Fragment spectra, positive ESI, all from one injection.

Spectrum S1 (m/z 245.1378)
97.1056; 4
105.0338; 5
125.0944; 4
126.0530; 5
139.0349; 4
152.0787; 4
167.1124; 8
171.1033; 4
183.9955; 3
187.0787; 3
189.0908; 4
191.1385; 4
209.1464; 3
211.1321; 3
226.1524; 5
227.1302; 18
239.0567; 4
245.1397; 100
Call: Composition C12H21O5+; not identified further. A better scan would help confirm this. Observed at 2.9 min.

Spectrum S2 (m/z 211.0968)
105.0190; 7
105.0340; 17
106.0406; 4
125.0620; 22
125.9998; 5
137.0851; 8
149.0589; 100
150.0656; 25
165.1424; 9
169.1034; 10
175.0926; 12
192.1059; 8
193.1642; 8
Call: [M+H]+ of C11H14O4, probably 2-(2-Hydroxyethoxy)ethyl benzoate, O=C(OCCOCCO)c1ccccc1. A better scan would help confirm this. (p = 0.77). Observed at 2.9 min.
Structure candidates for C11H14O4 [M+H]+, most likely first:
2-(2-Hydroxyethoxy)ethyl benzoate, O=C(OCCOCCO)c1ccccc1, p=0.77
none of these, p=0.23

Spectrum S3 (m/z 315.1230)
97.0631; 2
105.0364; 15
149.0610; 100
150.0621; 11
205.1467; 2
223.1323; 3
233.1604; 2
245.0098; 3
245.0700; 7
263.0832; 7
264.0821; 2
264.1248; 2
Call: [M+H]+ of C18H18O5, probably Diethylene glycol dibenzoate, O=C(OCCOCCOC(=O)c1ccccc1)c1ccccc1. (p = 0.85). Observed at 3.1 min.
Structure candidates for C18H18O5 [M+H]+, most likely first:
Diethylene glycol dibenzoate, O=C(OCCOCCOC(=O)c1ccccc1)c1ccccc1, p=0.85
none of these, p=0.15

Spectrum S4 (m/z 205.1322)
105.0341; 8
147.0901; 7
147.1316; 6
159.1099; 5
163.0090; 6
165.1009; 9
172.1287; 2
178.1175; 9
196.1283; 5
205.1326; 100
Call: Ion formula probably C10H18N2NaO+. A better scan would help confirm this. Observed at 3.4 min.

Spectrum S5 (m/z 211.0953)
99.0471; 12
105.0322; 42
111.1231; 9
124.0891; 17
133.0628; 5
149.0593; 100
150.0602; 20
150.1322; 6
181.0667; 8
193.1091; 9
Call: Main product ions: 149.0593 C9H9O2+, 133.0628 C9H9O+, 105.0322 C7H5O+. [M+H]+ of C11H14O4, probably 2-(2-Hydroxyethoxy)ethyl benzoate, O=C(OCCOCCO)c1ccccc1. (p = 0.73). Observed at 2.7 min.
Structure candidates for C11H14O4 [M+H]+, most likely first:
2-(2-Hydroxyethoxy)ethyl benzoate, O=C(OCCOCCO)c1ccccc1, p=0.73
none of these, p=0.27

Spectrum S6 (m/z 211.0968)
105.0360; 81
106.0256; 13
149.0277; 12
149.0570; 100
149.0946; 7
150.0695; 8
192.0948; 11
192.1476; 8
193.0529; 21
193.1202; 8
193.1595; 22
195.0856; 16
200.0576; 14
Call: Composition C11H15O4+; not identified further. A better scan would help confirm this. Some main peaks are unassigned, so the spectrum may be mixed. Observed at 3.0 min.

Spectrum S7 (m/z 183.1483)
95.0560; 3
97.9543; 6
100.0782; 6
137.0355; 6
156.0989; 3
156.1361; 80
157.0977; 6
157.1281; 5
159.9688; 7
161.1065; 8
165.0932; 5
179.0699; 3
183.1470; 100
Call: Composition C10H19N2O+; not identified further. A better scan would help confirm this. Observed at 3.3 min.

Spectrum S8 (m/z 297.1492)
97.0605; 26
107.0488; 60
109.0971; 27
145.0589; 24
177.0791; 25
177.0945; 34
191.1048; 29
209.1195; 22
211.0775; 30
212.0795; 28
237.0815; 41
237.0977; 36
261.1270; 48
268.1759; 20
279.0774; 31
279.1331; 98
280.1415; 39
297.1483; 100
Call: Composition C19H21O3+; not identified further. A better scan would help confirm this. Some main peaks are unassigned, so the spectrum may be mixed. Observed at 3.3 min.

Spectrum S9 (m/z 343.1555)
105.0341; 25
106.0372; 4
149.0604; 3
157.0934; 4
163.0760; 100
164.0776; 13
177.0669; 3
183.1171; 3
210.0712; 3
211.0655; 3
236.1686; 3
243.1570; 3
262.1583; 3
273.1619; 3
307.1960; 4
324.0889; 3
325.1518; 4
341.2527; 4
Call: [M+H]+ of C20H22O5; a weak lead is Di(propylene glycol) dibenzoate, CC(COCC(C)OC(=O)c1ccccc1)OC(=O)c1ccccc1 or something close to it. A better scan would help confirm this. (p = 0.69). Observed at 3.4 min.
Structure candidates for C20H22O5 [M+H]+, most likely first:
Di(propylene glycol) dibenzoate, CC(COCC(C)OC(=O)c1ccccc1)OC(=O)c1ccccc1, p=0.40
2-(2-benzoyloxypropoxy)propyl benzoate, CC(COC(=O)c1ccccc1)OCC(C)OC(=O)c1ccccc1, p=0.03
none of these, p=0.57

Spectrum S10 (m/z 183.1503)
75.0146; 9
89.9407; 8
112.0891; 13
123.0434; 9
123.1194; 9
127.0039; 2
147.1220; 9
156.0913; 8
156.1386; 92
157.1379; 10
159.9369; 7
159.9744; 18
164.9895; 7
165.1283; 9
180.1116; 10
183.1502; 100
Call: Likely formula C10H18N2O ([M+H]+, ion C10H19N2O+). A better scan would help confirm this. (p = 0.75). Observed at 3.3 min.

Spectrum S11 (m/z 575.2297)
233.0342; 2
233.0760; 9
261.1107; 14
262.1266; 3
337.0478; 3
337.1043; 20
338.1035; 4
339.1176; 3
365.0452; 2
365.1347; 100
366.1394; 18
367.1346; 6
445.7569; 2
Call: Ion formula probably C31H36NaO9+. A better scan would help confirm this. (p = 0.61). Observed at 3.4 min.

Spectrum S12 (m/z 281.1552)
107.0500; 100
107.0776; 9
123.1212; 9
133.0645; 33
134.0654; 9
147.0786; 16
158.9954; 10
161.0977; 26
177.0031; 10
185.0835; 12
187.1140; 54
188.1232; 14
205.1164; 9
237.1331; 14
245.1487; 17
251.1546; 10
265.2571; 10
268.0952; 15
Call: Tentative formulas, best first: C16H25O2S+ 0.16. Observed at 3.2 min.

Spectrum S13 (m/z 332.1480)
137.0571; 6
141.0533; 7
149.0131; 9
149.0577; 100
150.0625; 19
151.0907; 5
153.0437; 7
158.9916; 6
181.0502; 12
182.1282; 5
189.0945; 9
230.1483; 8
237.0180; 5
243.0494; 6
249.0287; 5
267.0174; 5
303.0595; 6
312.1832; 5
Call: Ion formula probably C18H22NO5+. A better scan would help confirm this. Some main peaks are unassigned, so the spectrum may be mixed. Observed at 2.7 min.

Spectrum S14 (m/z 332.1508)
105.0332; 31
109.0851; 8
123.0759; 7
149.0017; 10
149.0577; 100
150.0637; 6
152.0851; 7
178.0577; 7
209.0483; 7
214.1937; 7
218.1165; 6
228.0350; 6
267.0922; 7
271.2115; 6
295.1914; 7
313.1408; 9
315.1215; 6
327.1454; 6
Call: Ion formula probably C18H22NO5+. A better scan would help confirm this. Some main peaks are unassigned, so the spectrum may be mixed. Observed at 3.4 min.

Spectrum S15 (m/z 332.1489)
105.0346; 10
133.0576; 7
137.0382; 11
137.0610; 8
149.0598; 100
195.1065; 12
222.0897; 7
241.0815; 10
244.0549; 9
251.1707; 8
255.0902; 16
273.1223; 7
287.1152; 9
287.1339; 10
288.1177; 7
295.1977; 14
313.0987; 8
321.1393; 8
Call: Assigned ions: 149.0598 C9H9O2+, 137.0610 C8H9O2+, 105.0346 C7H5O+. Ion formula probably C18H22NO5+. (p = 0.54). Observed at 3.4 min.
Structure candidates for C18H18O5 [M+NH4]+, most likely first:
Diethylene glycol dibenzoate, O=C(OCCOCCOC(=O)c1ccccc1)c1ccccc1, p=0.17
none of these, p=0.83

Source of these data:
Source given for the study: environmental samples
Instrument: maXis
Study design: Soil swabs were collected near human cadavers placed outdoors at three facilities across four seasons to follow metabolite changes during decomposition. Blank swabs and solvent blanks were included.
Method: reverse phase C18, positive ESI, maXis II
Material: soil swab near human cadaver
Setting: temperate forest facility
Treatment: cadaver decomposition
Dataset: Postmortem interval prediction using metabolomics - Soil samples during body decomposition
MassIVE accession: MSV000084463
